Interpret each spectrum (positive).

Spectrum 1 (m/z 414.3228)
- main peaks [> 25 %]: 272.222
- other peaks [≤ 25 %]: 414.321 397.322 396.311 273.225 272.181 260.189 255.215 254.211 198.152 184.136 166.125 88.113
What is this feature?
Tentative composition C23H44NO5+. This scan alone may not settle the call. Estimated probability 0.69. Elutes at 3.7 min.
Peaks: 254.211 C15H28NO2+ (loss of C8H16O3); 272.222 C15H30NO3+ (loss of C8H14O2); 396.311 C23H42NO4+ (loss of H2O); 414.321 C23H44NO5+ (precursor)

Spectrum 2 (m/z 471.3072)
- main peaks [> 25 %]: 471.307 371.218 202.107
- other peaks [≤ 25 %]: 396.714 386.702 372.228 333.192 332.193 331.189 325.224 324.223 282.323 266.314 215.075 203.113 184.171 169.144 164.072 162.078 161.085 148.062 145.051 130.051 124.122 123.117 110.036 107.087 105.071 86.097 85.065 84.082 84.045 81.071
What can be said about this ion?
Tentative composition C24H43N2O7+. This scan alone may not settle the call. Estimated probability 0.76. Elutes at 3.7 min.
Peaks: 81.071 C6H9+; 84.045 C4H6NO+; 84.082 C5H10N+; 85.065 C5H9O+; 86.097 C5H12N+; 123.117 C9H15+; 202.107 C9H16NO4+; 331.189 C15H27N2O6+ (loss of C9H16O); 333.192 C16H29O7+ (loss of C8H14N2); 371.218 C18H31N2O6+ (loss of C6H12O); 471.307 C24H43N2O7+ (precursor)

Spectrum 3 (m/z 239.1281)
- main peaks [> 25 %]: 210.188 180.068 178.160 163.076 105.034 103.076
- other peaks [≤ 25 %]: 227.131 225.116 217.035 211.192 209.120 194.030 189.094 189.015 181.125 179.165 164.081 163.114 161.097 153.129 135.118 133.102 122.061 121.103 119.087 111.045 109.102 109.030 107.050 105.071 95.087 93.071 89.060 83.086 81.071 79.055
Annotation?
The ion is C13H19O4+. Elutes at 3.8 min.

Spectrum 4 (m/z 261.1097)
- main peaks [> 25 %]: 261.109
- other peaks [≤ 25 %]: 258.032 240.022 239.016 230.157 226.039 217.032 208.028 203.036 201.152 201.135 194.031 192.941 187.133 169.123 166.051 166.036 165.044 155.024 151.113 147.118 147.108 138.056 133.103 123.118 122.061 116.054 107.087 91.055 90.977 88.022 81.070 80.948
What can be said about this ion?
Tentative composition C13H18NaO4+. This scan alone may not settle the call. Elutes at 3.8 min.

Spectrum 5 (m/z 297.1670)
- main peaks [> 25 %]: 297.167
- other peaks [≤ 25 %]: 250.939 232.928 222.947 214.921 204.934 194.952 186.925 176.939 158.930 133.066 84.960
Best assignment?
Likely inorganic or metal-containing ion. Estimated probability 0.80. Elutes at 3.8 min.

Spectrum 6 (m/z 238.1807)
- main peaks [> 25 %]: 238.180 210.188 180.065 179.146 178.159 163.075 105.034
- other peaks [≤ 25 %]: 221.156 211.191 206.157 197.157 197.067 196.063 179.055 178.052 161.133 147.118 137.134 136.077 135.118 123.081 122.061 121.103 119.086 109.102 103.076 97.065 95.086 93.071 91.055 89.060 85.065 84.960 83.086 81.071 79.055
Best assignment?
Tentative composition C14H24NO2+. This scan alone may not settle the call. Elutes at 3.8 min.

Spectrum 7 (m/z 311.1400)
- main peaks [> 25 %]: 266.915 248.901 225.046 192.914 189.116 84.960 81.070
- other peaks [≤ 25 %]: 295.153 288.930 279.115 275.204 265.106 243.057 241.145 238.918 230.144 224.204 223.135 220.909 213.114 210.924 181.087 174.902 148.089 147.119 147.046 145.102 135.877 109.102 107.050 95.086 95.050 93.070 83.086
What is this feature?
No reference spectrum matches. Formula: undetermined. Losses from the precursor: CH4O to 279.115. By mass alone: 145.102 C11H13+, 109.102 C8H13+, 95.086 C7H11+, 95.050 C6H7O+, 93.070 C7H9+, 83.086 C6H11+, 81.070 C6H9+. Elutes at 3.7 min.

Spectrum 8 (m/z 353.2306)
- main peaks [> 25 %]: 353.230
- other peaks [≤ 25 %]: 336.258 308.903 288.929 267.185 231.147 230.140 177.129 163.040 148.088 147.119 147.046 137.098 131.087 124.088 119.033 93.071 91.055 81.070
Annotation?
Tentative composition C20H33O5+. This scan alone may not settle the call. Elutes at 3.8 min.

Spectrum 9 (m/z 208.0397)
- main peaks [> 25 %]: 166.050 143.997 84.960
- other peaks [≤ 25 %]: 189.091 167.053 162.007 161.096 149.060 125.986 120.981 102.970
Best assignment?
Reads as calcium adduct ion (CaC7H10N3O2+). This scan alone may not settle the call. Estimated probability 0.79. Elutes at 3.7 min.

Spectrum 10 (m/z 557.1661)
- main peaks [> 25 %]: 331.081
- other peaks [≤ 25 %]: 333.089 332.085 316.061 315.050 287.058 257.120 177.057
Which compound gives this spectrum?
Ion C28H29O12+, likely [M+H-H2O]+ of C28H30O13; structure open. This scan alone may not settle the call. Estimated probability 0.73. Elutes at 3.7 min.
Peaks: 315.050 C16H11O7+; 331.081 C17H15O7+

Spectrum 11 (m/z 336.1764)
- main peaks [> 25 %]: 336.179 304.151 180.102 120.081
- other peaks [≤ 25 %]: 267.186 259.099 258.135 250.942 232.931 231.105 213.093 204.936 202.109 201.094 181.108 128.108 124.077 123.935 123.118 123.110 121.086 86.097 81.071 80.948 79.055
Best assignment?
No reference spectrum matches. Ranked ion formulas (unconfirmed): C13H26N3O7+ 0.12. Losses from the precursor: CH4O to 304.151. By mass alone: 120.081 C8H10N+, 86.097 C5H12N+, 81.071 C6H9+. Often a marker: 120.081 (phenylalanine immonium), 86.097 (leucine or isoleucine immonium); isomers are possible. Elutes at 3.7 min.

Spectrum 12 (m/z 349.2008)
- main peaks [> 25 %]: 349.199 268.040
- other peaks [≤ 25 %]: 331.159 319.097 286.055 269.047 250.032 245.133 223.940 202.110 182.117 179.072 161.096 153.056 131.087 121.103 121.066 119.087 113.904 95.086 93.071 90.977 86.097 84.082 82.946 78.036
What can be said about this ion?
Tentative composition C20H29O5+. This scan alone may not settle the call. Elutes at 3.7 min.

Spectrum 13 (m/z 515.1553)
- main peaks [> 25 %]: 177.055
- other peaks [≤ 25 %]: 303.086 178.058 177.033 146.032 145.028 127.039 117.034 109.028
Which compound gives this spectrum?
Ion C26H27O11+, likely [M+H]+ of C26H26O11; structure open. Estimated probability 0.71. Elutes at 3.7 min.
Peaks: 145.028 C9H5O2+; 177.055 C10H9O3+; 303.086 C16H15O6+
Candidates for C26H28O12 [M+H-H2O]+, with the chance of each: COc1cc(C=CC(=O)OC2C(O)C(O)C(O)C(OC(=O)C=Cc3ccc(O)c(OC)c3)C2O)ccc1O 0.09; COc1cc(C=CC(=O)OC2C(O)C(O)C(OC(=O)C=Cc3ccc(O)c(OC)c3)C(O)C2O)ccc1O 0.06; not listed 0.85

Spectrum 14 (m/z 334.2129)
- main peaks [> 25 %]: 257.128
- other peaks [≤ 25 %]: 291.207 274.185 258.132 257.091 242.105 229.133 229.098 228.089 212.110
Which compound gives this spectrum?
Tentative composition C18H28N3O3+. Estimated probability 0.80. Elutes at 3.6 min.
Peaks: 229.133 C14H17N2O+ (loss of C4H11NO2); 257.128 C15H17N2O2+ (loss of C3H11NO); 291.207 C17H27N2O2+ (loss of HNCO)

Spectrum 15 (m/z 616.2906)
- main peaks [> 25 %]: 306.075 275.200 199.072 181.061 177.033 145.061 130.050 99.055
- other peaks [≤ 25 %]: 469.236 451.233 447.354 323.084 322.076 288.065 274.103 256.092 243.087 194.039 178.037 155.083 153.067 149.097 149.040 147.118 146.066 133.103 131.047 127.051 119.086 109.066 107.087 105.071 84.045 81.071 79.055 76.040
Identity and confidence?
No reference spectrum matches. Formula: undetermined. By mass alone: 149.097 C10H13O+, 145.061 C5H9N2O3+, 130.050 C5H8NO3+, 105.071 C8H9+, 99.055 C4H7N2O+, 81.071 C6H9+, 79.055 C6H7+, 76.040 C2H6NO2+. Elutes at 3.6 min.

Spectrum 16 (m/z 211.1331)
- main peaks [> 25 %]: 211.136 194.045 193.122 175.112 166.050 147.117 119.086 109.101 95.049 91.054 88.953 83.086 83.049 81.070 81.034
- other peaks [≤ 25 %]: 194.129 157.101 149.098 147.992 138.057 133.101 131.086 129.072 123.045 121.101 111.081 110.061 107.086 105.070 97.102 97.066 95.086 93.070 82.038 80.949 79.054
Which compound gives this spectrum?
[M+H]+ of C12H18O3; best candidate, uncertain: 2-furan-octanoic acid, O=C(O)CCCCCCCc1ccco1. Estimated probability 0.52. Elutes at 3.6 min.
Peaks: 79.054 C6H7+ (loss of C6H12O3); 81.034 C5H5O+ (loss of C7H14O2); 81.070 C6H9+ (loss of C6H10O3); 83.049 C5H7O+ (loss of C7H12O2); 83.086 C6H11+ (loss of C6H8O3); 91.054 C7H7+ (loss of C5H12O3); 93.070 C7H9+ (loss of C5H10O3); 95.049 C6H7O+ (loss of C6H12O2); 95.086 C7H11+ (loss of C5H8O3); 97.066 C6H9O+ (loss of C6H10O2); 97.102 C7H13+ (loss of C5H6O3); 105.070 C8H9+ (loss of C4H10O3); 107.086 C8H11+ (loss of C4H8O3); 109.101 C8H13+ (loss of C4H6O3); 111.081 C7H11O+ (loss of C5H8O2); 119.086 C9H11+ (loss of C3H8O3); 121.101 C9H13+ (loss of C3H6O3); 131.086 C10H11+ (loss of C2H8O3); 133.101 C10H13+ (loss of C2H6O3); 147.117 C11H15+ (loss of CH2O2 + H2O); 157.101 C12H13+ (loss of 3 H2O); 175.112 C12H15O+ (loss of 2 H2O); 193.122 C12H17O2+ (loss of H2O)
Candidates for C12H18O3 [M+H]+, with the chance of each: 2-furan-octanoic acid, O=C(O)CCCCCCCc1ccco1 0.52; not listed 0.48

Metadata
Species: Zea mays with Bacillus subtilis
Mass spectrometer: Q-Exactive
Preparation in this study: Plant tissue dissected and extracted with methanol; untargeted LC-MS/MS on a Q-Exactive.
Material: corn plant tissue
Extract: methanol
Treatment: Bacillus subtilis inoculation
Data set: Corn-Bacillus Interaction V
Repository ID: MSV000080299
